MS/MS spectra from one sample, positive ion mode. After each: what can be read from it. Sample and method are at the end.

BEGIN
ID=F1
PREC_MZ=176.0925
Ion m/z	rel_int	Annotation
84.0444	20	C4H6NO+ loss of C3H8O3
86.0043	2
88.0358	2
100.0737	1
102.0548	2	C4H8NO2+ from *CCC(N)C(=O)O
112.0163	1
118.0846	1
122.0238	1
129.0211	1
130.0507	29	C5H8NO3+ loss of C2H6O
130.0864	32	C6H12NO2+ loss of CH2O2
131.0190	3
131.0388	2
131.0702	1	C6H11O3+ loss of CH3NO
132.0261	1
134.0095	1
149.0415	1
150.0172	1
158.0275	2
159.0642	2	C7H11O4+ loss of NH3
164.0332	1
176.0926	100	C7H14NO4+ (precursor)
END
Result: Likely Poly(gamma-ethyl L-glutamate), CCOC(=O)CCC(N)C(=O)O (C7H13NO4, [M+H]+). Likely class: Carboxylic acids and derivatives. RT = 0.3 min.
Candidates for C7H13NO4 [M+H]+, with the chance of each: 0.74 Poly(gamma-ethyl L-glutamate), CCOC(=O)CCC(N)C(=O)O; 0.26 other

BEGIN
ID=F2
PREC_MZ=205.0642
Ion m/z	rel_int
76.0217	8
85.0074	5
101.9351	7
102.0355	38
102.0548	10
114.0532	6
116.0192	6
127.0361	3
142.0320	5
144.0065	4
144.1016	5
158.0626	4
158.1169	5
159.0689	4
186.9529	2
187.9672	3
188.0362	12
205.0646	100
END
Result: Tentative composition C7H13N2O3S+. A better scan would help confirm this. RT = 0.5 min

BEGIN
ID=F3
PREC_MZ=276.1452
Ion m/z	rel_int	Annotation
86.0515	6
86.0957	12	C5H12N+ loss of C7H10O6
88.0172	6
115.9634	6
116.9831	7	C3HO5+ loss of C9H21NO
130.0322	10
133.0216	6
144.1044	5
145.0719	10
145.1029	9
146.0363	6
164.0690	7	C9H10NO2+ loss of C3H12O4
179.0580	8
199.0580	6
210.1135	6	C11H16NO3+ loss of CH6O3
214.0725	5	C9H12NO5+ loss of C3H10O
230.1403	23	C11H20NO4+ loss of CH2O2
258.1343	11	C12H20NO5+ loss of H2O
258.2682	8
273.9870	6
274.1346	6
276.1420	100
END
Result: Tentative composition C12H22NO6+. A better scan would help confirm this. RT = 0.5 min

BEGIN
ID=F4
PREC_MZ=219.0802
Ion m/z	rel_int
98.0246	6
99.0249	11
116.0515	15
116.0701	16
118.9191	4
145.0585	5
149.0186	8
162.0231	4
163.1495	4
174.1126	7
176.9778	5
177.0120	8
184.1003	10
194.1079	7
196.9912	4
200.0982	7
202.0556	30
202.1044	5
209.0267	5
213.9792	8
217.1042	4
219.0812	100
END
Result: Tentative composition C8H15N2O3S+. The call may need more than this one scan. RT = 0.7 min

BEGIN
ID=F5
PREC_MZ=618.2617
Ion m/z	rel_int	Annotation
85.0294	15	C4H5O2+
210.1135	21	C11H16NO3+
230.1369	18	C11H20NO4+
242.1331	9
243.9432	8
258.1340	17	C12H20NO5+
276.1425	100	C12H22NO6+
277.1492	13
289.9114	8
331.9534	10
378.1234	7	C11H24NO13+
391.9839	13
393.9687	11
438.1982	26	C18H32NO11+ loss of C6H12O6
476.0047	8
503.0413	8
540.0103	13
540.6907	9
541.0283	8
600.2465	47	C24H42NO16+ loss of H2O
601.2569	18
618.2542	26	C24H44NO17+ (precursor)
END
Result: Ion C24H44NO17+, likely [M+H]+ of C24H43NO17; structure open. A better scan would help confirm this. RT = 0.7 min

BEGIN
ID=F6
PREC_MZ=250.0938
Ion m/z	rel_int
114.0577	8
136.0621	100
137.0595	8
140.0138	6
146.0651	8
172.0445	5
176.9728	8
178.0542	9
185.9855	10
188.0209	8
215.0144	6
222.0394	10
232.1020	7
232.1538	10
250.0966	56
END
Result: Formula: undetermined. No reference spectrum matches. RT = 0.7 min

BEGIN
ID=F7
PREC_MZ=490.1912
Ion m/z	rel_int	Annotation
97.0281	10	C5H5O2+
115.0466	13
120.0803	19	C8H10N+
125.0477	10
132.0803	11	C9H10N+
136.0649	22
145.0483	28	C6H9O4+
154.0491	10	C7H8NO3+
166.0847	25	C9H12NO2+
182.0912	12
198.0947	10
244.1000	30
246.1182	18
264.1270	16
282.1313	18
292.1163	27	C15H18NO5+ loss of C6H14O7
293.1200	12
294.1261	11
310.1251	61
311.1350	25	C12H23O9+ loss of C9H9NO3
472.1799	100	C21H30NO11+ loss of H2O
473.1749	20
END
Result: Tentative composition C21H32NO12+. RT = 0.8 min

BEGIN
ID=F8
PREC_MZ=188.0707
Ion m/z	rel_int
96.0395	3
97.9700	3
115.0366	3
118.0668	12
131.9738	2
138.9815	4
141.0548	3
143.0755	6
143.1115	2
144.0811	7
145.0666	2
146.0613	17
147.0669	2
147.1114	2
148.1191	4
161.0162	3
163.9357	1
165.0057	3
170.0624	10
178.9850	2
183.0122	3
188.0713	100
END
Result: The ion is C11H10NO2+. RT = 1.4 min

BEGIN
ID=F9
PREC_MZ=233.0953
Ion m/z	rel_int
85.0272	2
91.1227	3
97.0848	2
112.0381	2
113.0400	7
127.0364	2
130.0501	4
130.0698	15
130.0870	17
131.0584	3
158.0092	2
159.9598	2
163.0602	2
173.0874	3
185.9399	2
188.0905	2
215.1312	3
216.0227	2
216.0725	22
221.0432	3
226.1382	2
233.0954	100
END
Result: Tentative composition C9H17N2O3S+. RT = 3.0 min

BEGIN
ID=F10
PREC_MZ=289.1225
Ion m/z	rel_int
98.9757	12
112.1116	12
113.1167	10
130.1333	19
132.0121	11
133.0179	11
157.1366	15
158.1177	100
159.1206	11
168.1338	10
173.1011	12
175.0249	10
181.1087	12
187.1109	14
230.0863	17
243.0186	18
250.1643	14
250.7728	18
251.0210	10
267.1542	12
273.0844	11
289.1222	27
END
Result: Small ions: 112.1116 C7H14N+. Formula: undetermined. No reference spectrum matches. RT = 3.2 min

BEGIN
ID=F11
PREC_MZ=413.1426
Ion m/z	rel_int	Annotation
121.0575	6
127.0851	5
129.0687	5	C10H9+
129.0908	5	C7H13O2+
136.0625	50	C5H6N5+
162.0408	42
165.0871	5
203.1094	6
217.0387	5
230.0734	5
270.1919	6
281.0986	100	C10H13N6O4+ loss of C5H8O4
299.1838	5
313.1181	6
323.1527	8
352.1165	6
376.1113	5
389.8832	7
405.7525	7
411.0989	9
411.1952	6
413.1391	13	C15H21N6O8+ (precursor)
END
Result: [M+H]+ of C15H20N6O8; best candidate, uncertain: N6-Threonylcarbamoyladenosine, CC(O)C(NC(=O)Nc1ncnc2c1ncn2C1OC(CO)C(O)C1O)C(=O)O. Likely class: Purine nucleosides. RT = 3.3 min.
Candidates for C15H20N6O8 [M+H]+, with the chance of each: 0.51 N6-Threonylcarbamoyladenosine, CC(O)C(NC(=O)Nc1ncnc2c1ncn2C1OC(CO)C(O)C1O)C(=O)O; 0.09 CC(O)C(NC(=O)Nc1ncnc2c1ncn2C1(O)COC(CO)C1O)C(=O)O; 0.06 CC(O)C(NC(=O)Nc1ncnc2c1ncn2C1(CO)OCC(O)C1O)C(=O)O; 0.34 other

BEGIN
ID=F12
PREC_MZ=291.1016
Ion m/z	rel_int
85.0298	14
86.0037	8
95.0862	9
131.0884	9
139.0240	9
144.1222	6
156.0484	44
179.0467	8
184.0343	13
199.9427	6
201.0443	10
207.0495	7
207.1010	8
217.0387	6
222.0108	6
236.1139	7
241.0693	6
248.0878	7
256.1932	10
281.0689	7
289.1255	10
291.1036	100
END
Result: Small ions: 95.0862 C7H11+. Formula: undetermined. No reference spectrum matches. RT = 3.3 min

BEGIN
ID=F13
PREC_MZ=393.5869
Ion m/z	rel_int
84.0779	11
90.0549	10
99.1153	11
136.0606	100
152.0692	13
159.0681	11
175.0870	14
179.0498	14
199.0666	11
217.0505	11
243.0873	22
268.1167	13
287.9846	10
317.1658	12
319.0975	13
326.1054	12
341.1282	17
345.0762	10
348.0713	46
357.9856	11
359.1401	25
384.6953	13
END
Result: Small ions: 99.1153 C7H15+, 90.0549 C3H8NO2+. Formula: undetermined. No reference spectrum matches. RT = 3.3 min

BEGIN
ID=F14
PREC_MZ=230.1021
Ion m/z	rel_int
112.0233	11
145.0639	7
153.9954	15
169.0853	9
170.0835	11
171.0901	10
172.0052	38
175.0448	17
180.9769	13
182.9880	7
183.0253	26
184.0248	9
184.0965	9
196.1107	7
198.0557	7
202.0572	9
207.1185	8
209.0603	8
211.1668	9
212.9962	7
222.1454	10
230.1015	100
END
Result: The ion is C10H16NO5+. A better scan would help confirm this. RT = 3.4 min

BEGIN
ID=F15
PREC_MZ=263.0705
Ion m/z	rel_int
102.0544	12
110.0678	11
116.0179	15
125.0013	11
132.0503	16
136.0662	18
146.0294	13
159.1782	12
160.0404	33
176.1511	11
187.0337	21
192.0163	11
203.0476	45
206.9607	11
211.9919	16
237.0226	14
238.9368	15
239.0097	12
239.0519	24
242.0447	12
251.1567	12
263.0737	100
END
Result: Neutral losses: C2H4O2 to 203.0476. Small ions: 102.0544 C4H8NO2+. Formula: undetermined. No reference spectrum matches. RT = 3.4 min

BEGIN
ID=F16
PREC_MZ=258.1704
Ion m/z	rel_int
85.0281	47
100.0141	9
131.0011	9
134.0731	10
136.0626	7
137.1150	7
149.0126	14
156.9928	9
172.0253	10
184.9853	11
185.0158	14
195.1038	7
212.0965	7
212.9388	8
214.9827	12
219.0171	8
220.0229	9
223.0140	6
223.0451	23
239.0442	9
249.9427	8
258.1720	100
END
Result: Tentative composition C13H24NO4+. A better scan would help confirm this. RT = 3.5 min

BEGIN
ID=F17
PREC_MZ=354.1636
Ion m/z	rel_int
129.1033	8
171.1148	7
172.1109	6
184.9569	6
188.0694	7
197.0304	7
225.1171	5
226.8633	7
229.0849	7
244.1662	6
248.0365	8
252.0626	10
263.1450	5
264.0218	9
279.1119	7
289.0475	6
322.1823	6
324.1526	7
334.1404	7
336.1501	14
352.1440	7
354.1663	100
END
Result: Neutral losses: CH2O to 324.1526. Small ions: 129.1033 C6H13N2O+. Formula: undetermined. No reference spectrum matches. RT = 3.6 min

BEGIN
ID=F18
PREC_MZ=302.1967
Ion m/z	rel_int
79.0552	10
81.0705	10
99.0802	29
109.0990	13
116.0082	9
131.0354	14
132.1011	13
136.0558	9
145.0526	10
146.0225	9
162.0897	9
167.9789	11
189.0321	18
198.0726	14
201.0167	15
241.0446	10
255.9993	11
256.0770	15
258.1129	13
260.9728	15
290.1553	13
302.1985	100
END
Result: Tentative composition C15H28NO5+. A better scan would help confirm this. RT = 3.7 min

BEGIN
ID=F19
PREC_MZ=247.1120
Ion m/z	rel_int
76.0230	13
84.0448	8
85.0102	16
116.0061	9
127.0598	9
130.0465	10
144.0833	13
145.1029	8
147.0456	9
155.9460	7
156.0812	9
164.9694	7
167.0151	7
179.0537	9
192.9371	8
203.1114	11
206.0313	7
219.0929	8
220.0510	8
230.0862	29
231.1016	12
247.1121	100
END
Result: The ion is C10H19N2O3S+. A better scan would help confirm this. RT = 3.8 min

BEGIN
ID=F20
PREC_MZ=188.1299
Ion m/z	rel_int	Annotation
97.0973	13
101.0266	10
125.0963	11	C8H13O+ loss of CH5NO2
128.9542	8
131.0034	10
142.9984	6
152.0928	6
153.0868	33
163.9939	13
164.9084	9
165.0245	13
166.9671	7
170.1162	100	C9H16NO2+ loss of H2O
170.2090	6
171.0178	7
171.1185	17
188.1303	13
END
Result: Ion C9H18NO3+, likely [M+H]+ of C9H17NO3; structure open. A better scan would help confirm this. RT = 3.8 min.
Candidates for C9H17NO3 [M+H]+, with the chance of each: 0.42 9-amino-9-oxononanoic acid, NC(=O)CCCCCCCC(=O)O; 0.06 8-amino-7-oxononanoic acid, CC(N)C(=O)CCCCCC(=O)O; 0.04 8-amino-2-methyl-8-oxooctanoic acid, CC(CCCCCC(N)=O)C(=O)O; 0.48 other

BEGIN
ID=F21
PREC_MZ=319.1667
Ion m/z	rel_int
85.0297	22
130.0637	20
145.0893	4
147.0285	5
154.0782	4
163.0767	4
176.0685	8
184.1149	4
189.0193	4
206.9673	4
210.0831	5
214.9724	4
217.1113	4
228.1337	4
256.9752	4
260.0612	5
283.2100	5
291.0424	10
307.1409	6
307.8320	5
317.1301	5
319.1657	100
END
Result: Tentative composition C17H23N2O4+. A better scan would help confirm this. RT = 3.8 min

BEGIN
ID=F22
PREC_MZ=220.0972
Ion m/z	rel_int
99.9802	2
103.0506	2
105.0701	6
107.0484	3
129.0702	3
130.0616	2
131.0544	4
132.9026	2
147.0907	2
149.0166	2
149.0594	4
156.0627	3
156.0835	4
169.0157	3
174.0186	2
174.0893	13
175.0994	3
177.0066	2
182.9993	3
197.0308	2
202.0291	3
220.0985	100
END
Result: The ion is C12H14NO3+. RT = 4.0 min

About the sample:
Species: Mus musculus
Instrument: Bruker impact HD (Q-TOF)
This injection: time: embryonic day 17.5; material: fetal liver
Dataset: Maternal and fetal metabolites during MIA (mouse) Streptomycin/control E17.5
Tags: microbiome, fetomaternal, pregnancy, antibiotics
